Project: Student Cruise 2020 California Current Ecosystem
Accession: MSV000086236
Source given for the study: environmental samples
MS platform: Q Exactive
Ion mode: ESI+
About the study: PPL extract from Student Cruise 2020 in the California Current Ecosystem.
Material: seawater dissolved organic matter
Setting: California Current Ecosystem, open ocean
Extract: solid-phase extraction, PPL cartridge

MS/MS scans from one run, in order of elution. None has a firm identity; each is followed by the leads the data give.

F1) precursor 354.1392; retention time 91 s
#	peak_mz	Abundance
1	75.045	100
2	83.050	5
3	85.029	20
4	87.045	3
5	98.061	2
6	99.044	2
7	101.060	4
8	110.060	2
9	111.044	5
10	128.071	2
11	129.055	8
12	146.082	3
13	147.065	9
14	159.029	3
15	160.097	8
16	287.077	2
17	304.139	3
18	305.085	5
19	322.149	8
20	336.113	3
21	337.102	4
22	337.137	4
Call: [M+NH4]+ of C13H20O10; a weak lead is COC1OC(C)C(O)C(O)C1OC1OC(C(=O)O)=CC(O)C1O or something close to it. Confidence 0.50.
Fragment ions: 75.045: C3H7O2+; 83.050: C5H7O+; 85.029: C4H5O2+; 101.060: C5H9O2+; 111.044: C6H7O2+; 129.055: C6H9O3+; 147.065: C6H11O4+; 160.097: C7H14NO3+

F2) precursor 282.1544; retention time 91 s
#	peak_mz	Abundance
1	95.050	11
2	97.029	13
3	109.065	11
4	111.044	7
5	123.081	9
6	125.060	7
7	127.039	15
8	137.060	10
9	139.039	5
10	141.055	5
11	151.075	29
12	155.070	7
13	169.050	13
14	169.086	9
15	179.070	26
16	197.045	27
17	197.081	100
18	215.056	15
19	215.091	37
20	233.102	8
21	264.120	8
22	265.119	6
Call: Ion formula probably C11H24NO7+. Confidence 0.76.
Fragment ions: 95.050: C6H7O+; 97.029: C5H5O2+; 109.065: C7H9O+; 111.044: C6H7O2+; 123.081: C8H11O+; 125.060: C7H9O2+; 127.039: C6H7O3+; 137.060: C8H9O2+; 139.039: C7H7O3+; 141.055: C7H9O3+; 151.075: C9H11O2+; 155.070: C8H11O3+; 169.050: C8H9O4+; 169.086: C9H13O3+; 179.070: C10H11O3+; 197.081: C10H13O4+; 215.091: C10H15O5+; 233.102: C10H17O6+

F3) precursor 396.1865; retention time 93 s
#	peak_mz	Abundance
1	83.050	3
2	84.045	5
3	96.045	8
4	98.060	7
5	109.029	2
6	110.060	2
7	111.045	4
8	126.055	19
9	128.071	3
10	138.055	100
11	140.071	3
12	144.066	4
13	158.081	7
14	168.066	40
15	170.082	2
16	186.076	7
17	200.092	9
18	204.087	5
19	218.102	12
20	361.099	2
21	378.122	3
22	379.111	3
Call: [M+H]+ of C16H29NO10; a weak lead is COC1OC(C)C(OC2OC(CO)C(O)C(OC)C2NC(C)=O)C(O)C1O or something close to it. Likely class: Organooxygen compounds. Confidence 0.51.
Fragment ions: 84.045: C4H6NO+; 96.045: C5H6NO+; 98.060: C5H8NO+; 111.045: C6H7O2+; 126.055: C6H8NO2+; 138.055: C7H8NO2+; 144.066: C6H10NO3+; 158.081: C7H12NO3+; 168.066: C8H10NO3+; 186.076: C8H12NO4+; 200.092: C9H14NO4+; 204.087: C8H14NO5+; 218.102: C9H16NO5+

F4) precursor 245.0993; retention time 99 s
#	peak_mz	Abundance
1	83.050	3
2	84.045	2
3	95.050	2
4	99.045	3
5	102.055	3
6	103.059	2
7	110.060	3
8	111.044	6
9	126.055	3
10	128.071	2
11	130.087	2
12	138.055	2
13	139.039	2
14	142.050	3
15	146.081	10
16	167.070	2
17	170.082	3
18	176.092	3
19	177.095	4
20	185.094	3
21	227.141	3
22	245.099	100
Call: Small ions: 170.082 C8H12NO3+, 138.055 C7H8NO2+, 128.071 C6H10NO2+, 126.055 C6H8NO2+, 110.060 C6H8NO+, 102.055 C4H8NO2+, 95.050 C6H7O+, 83.050 C5H7O+.

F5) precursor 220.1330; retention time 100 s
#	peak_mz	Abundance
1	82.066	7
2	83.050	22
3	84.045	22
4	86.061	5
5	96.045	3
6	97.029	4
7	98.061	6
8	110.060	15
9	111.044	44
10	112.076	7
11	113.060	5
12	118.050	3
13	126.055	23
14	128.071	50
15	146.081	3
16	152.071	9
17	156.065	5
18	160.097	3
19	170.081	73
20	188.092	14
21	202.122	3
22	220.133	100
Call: Ion C13H18NO2+, likely [M+H]+ of C13H17NO2; structure open. Confidence 0.78.
Fragment ions: 82.066: C5H8N+; 83.050: C5H7O+; 84.045: C4H6NO+; 86.061: C4H8NO+; 96.045: C5H6NO+; 97.029: C5H5O2+; 98.061: C5H8NO+; 110.060: C6H8NO+; 111.044: C6H7O2+; 112.076: C6H10NO+; 113.060: C6H9O2+; 126.055: C6H8NO2+; 128.071: C6H10NO2+; 152.071: C8H10NO2+; 202.122: C13H16NO+; 220.133: precursor

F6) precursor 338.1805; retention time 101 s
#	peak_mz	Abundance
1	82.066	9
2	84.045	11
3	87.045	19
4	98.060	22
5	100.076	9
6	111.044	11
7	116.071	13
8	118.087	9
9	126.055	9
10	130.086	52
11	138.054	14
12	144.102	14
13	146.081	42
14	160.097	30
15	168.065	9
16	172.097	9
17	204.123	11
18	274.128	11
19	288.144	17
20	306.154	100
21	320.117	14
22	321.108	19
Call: Ion C14H28NO8+, likely [M+H]+ of C14H27NO8; structure open. Likely class: Organooxygen compounds. Confidence 0.96.
Fragment ions: 82.066: C5H8N+; 84.045: C4H6NO+; 87.045: C4H7O2+; 98.060: C5H8NO+; 100.076: C5H10NO+; 111.044: C6H7O2+; 116.071: C5H10NO2+; 118.087: C5H12NO2+; 126.055: C6H8NO2+; 130.086: C6H12NO2+; 138.054: C7H8NO2+; 144.102: C7H14NO2+; 146.081: C6H12NO3+; 160.097: C7H14NO3+; 168.065: C8H10NO3+; 172.097: C8H14NO3+; 204.123: C9H18NO4+; 288.144: C13H22NO6+

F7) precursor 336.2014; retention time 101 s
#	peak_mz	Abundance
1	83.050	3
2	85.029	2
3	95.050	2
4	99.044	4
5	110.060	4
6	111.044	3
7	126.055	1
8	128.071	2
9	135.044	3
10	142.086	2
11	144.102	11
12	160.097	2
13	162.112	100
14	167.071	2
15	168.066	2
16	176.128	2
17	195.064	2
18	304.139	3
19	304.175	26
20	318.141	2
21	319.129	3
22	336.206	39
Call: Ion C15H30NO7+, likely [M+H]+ of C15H29NO7; structure open. Confidence 0.72.
Fragment ions: 99.044: C5H7O2+; 144.102: C7H14NO2+; 162.112: C7H16NO3+; 304.175: C14H26NO6+; 336.206: precursor

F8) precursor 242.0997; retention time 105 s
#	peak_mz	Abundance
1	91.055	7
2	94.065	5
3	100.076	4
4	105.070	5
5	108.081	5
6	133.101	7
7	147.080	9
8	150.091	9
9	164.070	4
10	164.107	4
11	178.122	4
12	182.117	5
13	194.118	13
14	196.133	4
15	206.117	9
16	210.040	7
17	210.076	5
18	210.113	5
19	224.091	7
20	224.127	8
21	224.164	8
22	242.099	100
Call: Ion formula C9H17NNaO5+; adduct and structure open. Another ion of the same compound would help confirm this.

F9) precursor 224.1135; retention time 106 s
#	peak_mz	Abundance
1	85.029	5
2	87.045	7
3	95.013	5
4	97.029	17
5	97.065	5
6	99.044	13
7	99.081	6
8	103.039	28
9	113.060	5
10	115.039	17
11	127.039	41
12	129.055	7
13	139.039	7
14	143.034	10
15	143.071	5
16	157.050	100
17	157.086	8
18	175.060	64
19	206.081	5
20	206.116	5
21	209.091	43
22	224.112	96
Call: Small ions: 103.039 C4H7O3+, 87.045 C4H7O2+.

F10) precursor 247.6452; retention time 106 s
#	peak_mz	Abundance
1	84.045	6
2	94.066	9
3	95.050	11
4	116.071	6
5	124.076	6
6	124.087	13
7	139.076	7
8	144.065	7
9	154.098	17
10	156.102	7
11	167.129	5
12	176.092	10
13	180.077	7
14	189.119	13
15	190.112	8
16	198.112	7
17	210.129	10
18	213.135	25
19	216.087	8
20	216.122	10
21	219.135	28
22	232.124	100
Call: Unassigned.

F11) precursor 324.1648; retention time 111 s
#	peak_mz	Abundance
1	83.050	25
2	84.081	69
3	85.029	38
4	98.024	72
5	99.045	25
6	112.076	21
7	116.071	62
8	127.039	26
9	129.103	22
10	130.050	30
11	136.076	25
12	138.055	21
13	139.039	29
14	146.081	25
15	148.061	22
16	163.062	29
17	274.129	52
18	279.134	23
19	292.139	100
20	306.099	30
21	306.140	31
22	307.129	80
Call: Precursor loses CH4O to 292.139. Small ions: 163.062 C7H7N4O+, 148.061 C5H10NO4+, 146.081 C6H12NO3+, 139.039 C7H7O3+, 138.055 C7H8NO2+, 136.076 C8H10NO+, 130.050 C5H8NO3+, 129.103 C6H13N2O+, 127.039 C6H7O3+, 116.071 C5H10NO2+, 112.076 C6H10NO+, 99.045 C5H7O2+, 98.024 C4H4NO2+, 85.029 C4H5O2+, 84.081 C5H10N+, 83.050 C5H7O+. Possible markers: 136.076 (tyrosine immonium), 84.081 (lysine or pipecolate immonium).

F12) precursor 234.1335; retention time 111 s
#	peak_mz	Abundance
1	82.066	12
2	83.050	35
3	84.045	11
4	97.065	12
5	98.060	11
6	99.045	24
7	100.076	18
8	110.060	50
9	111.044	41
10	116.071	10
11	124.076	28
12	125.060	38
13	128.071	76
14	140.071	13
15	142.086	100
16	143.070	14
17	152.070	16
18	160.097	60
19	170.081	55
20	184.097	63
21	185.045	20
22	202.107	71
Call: [M+H]+ of C10H19NO5; a weak lead is N-(4-hydroxy-2,5-dimethoxy-6-methyloxan-3-yl)acetamide, COC1OC(C)C(OC)C(O)C1NC(C)=O or something close to it. Likely class: Organooxygen compounds. Confidence 0.51.
Fragment ions: 82.066: C5H8N+; 83.050: C5H7O+; 84.045: C4H6NO+; 97.065: C6H9O+; 98.060: C5H8NO+; 99.045: C5H7O2+; 100.076: C5H10NO+; 110.060: C6H8NO+; 111.044: C6H7O2+; 116.071: C5H10NO2+; 124.076: C7H10NO+; 125.060: C7H9O2+; 128.071: C6H10NO2+; 140.071: C7H10NO2+; 142.086: C7H12NO2+; 143.070: C7H11O3+; 152.070: C8H10NO2+; 160.097: C7H14NO3+; 170.081: C8H12NO3+; 184.097: C9H14NO3+; 202.107: C9H16NO4+

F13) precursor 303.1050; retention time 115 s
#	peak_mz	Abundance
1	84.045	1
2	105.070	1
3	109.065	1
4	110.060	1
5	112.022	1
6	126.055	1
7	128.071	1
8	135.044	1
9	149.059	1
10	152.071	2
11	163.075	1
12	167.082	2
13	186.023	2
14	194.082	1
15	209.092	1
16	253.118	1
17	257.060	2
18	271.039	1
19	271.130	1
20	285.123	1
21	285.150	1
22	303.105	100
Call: Ion formula C11H20NaO8+; adduct and structure open. Another ion of the same compound would help confirm this.

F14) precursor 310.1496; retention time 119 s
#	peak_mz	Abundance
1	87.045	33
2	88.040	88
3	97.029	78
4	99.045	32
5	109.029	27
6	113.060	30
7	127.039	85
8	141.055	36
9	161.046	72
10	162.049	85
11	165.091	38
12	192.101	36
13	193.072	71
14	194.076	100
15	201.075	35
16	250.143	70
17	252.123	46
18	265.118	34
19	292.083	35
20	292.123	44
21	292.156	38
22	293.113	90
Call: Ion formula C12H24NO8+; adduct and structure open. This scan alone may not settle the call. Confidence 0.94.
Fragment ions: 87.045: C4H7O2+; 97.029: C5H5O2+; 99.045: C5H7O2+; 109.029: C6H5O2+; 113.060: C6H9O2+; 127.039: C6H7O3+; 141.055: C7H9O3+; 161.046: C6H9O5+; 165.091: C10H13O2+; 193.072: C7H13O6+; 201.075: C9H13O5+

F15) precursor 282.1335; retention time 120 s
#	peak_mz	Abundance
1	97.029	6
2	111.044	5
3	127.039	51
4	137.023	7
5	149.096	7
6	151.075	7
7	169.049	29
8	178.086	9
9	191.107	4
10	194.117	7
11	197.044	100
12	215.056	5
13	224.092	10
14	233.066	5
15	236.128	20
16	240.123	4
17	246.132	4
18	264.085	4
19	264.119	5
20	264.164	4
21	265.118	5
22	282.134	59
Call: Likely CC(=O)CC(C)NC(Cc1ccc(O)c(O)c1)C(=O)O or a close isomer (C14H19NO5, [M+H]+). Confidence 0.70.
Fragment ions: 97.029: C5H5O2+; 111.044: C6H7O2+; 127.039: C6H7O3+; 137.023: C7H5O3+; 149.096: C10H13O+; 151.075: C9H11O2+; 169.049: C8H9O4+; 178.086: C10H12NO2+; 194.117: C11H16NO2+; 197.044: C9H9O5+; 224.092: C11H14NO4+; 236.128: C13H18NO3+; 282.134: precursor

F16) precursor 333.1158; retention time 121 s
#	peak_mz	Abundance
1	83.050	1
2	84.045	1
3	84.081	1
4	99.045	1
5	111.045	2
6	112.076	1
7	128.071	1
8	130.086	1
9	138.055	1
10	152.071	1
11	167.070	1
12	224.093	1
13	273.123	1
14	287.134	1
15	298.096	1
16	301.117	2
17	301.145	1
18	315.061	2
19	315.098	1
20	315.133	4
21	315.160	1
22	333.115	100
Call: Small ions: 152.071 C8H10NO2+, 138.055 C7H8NO2+, 128.071 C6H10NO2+, 112.076 C6H10NO+, 111.045 C6H7O2+, 99.045 C5H7O2+, 84.081 C5H10N+, 84.045 C4H6NO+. Possible markers: 84.081 (lysine or pipecolate immonium), 84.045 (glutamate or glutamine fragment).

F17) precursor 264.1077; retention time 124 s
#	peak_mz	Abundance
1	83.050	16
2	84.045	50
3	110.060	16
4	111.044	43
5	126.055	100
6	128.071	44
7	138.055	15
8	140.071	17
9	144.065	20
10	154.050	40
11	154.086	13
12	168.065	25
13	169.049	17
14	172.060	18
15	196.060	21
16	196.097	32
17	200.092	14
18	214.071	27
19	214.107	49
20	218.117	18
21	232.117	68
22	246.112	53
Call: Ion formula probably C10H18NO7+. This scan alone may not settle the call. Confidence 0.82.
Fragment ions: 83.050: C5H7O+; 111.044: C6H7O2+; 154.050: C7H8NO3+; 154.086: C8H12NO2+; 168.065: C8H10NO3+; 169.049: C8H9O4+; 172.060: C7H10NO4+; 196.060: C9H10NO4+; 200.092: C9H14NO4+; 214.071: C9H12NO5+

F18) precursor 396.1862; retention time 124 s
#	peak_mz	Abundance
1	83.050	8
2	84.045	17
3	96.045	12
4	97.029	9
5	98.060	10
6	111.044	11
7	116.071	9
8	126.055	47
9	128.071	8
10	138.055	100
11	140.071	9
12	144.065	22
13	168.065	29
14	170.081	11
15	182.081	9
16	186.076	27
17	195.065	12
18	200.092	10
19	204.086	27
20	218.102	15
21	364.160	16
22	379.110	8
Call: [M+H]+ of C16H29NO10; a weak lead is COC1OC(C)C(OC2OC(CO)C(O)C(OC)C2NC(C)=O)C(O)C1O or something close to it. Likely class: Organooxygen compounds. Confidence 0.50.
Fragment ions: 83.050: C5H7O+; 84.045: C4H6NO+; 96.045: C5H6NO+; 97.029: C5H5O2+; 98.060: C5H8NO+; 111.044: C6H7O2+; 116.071: C5H10NO2+; 126.055: C6H8NO2+; 128.071: C6H10NO2+; 138.055: C7H8NO2+; 140.071: C7H10NO2+; 144.065: C6H10NO3+; 168.065: C8H10NO3+; 170.081: C8H12NO3+; 186.076: C8H12NO4+; 195.065: C10H11O4+; 200.092: C9H14NO4+; 204.086: C8H14NO5+; 218.102: C9H16NO5+

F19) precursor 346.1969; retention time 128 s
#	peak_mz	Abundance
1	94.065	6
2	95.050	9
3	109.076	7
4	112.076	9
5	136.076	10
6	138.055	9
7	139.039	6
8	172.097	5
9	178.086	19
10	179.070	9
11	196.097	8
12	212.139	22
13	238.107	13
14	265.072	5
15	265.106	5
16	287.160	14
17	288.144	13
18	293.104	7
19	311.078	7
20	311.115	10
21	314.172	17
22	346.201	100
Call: Precursor loses CH4O to 314.172. Small ions: 172.097 C8H14NO3+, 139.039 C7H7O3+, 138.055 C7H8NO2+, 136.076 C8H10NO+, 112.076 C6H10NO+, 109.076 C6H9N2+, 95.050 C6H7O+, 94.065 C6H8N+. Possible markers: 136.076 (tyrosine immonium).

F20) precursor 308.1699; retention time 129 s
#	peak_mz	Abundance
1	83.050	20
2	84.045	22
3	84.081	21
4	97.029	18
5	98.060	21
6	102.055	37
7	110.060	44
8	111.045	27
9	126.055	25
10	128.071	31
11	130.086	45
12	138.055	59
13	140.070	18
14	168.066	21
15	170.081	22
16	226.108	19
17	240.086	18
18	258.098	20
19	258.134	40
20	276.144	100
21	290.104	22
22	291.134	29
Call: Precursor loses CH4O to 276.144. Small ions: 138.055 C7H8NO2+, 130.086 C6H12NO2+, 128.071 C6H10NO2+, 126.055 C6H8NO2+, 111.045 C6H7O2+, 110.060 C6H8NO+, 102.055 C4H8NO2+, 98.060 C5H8NO+, 97.029 C5H5O2+, 84.081 C5H10N+, 84.045 C4H6NO+, 83.050 C5H7O+. Possible markers: 84.081 (lysine or pipecolate immonium), 84.045 (glutamate or glutamine fragment).

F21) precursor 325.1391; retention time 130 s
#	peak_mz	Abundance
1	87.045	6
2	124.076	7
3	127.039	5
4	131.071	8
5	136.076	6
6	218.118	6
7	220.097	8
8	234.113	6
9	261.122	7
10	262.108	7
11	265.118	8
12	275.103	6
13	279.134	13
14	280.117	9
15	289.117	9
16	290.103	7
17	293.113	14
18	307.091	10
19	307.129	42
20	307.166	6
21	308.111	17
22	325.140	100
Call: Ion C15H21N2O6+, likely [M+H]+ of C15H20N2O6; structure open. Confidence 0.73.
Fragment ions: 87.045: C4H7O2+; 124.076: C7H10NO+; 127.039: C6H7O3+; 131.071: C6H11O3+; 136.076: C8H10NO+; 218.118: C13H16NO2+; 220.097: C12H14NO3+; 234.113: C13H16NO3+; 262.108: C14H16NO4+; 265.118: C13H17N2O4+; 275.103: C14H15N2O4+; 290.103: C15H16NO5+; 293.113: C14H17N2O5+; 307.129: C15H19N2O5+; 325.140: precursor

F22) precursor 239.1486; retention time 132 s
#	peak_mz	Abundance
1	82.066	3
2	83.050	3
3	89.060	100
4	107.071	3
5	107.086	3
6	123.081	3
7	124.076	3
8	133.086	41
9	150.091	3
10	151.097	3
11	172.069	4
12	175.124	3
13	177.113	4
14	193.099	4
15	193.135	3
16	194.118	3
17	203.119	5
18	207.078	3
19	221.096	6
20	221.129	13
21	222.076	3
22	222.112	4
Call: Formula candidates: C10H23O6+ (score 0.61, explains 42%). If right, neutral C10H22O6, [M+H]+. If C10H23O6+: fragment formulas: 133.086 C6H13O3+, 89.060 C4H9O2+. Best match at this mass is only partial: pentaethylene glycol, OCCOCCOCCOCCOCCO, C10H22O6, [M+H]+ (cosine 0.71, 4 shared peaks).
